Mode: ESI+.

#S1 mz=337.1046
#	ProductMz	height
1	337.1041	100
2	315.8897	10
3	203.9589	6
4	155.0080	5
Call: The ion is C18H18NaO5+. This ion alone may not settle the call. tR 519 s.

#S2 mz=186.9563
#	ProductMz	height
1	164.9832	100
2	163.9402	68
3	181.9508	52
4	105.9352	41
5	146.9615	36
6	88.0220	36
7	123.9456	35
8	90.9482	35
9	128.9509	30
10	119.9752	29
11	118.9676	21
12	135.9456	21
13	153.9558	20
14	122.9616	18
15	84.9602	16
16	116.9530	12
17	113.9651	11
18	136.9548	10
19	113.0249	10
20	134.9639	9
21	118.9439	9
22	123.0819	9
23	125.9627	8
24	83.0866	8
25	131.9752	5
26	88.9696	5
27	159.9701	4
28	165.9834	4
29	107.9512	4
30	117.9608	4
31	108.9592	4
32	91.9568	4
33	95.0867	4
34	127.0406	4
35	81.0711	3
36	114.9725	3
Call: Reads as inorganic or metal-containing ion. Confidence 0.80. tR 519 s.

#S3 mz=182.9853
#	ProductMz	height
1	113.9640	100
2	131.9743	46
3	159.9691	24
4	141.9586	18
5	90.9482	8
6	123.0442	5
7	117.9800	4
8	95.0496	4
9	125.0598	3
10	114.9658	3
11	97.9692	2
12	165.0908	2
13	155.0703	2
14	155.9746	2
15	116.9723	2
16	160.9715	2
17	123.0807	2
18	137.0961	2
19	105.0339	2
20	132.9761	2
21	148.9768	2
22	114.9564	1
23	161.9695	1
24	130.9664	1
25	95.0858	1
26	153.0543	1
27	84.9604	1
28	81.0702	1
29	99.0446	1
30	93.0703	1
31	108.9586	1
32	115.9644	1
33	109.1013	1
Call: Reads as inorganic or metal-containing ion. Confidence 0.80. tR 520 s.

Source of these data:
Source given for the study: environmental samples
Acquired on: Q-Exactive
Preparation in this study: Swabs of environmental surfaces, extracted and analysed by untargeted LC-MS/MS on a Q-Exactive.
Setting: human habitat
Material: environmental swab
Project: MS Human Habitat Group 2
MassIVE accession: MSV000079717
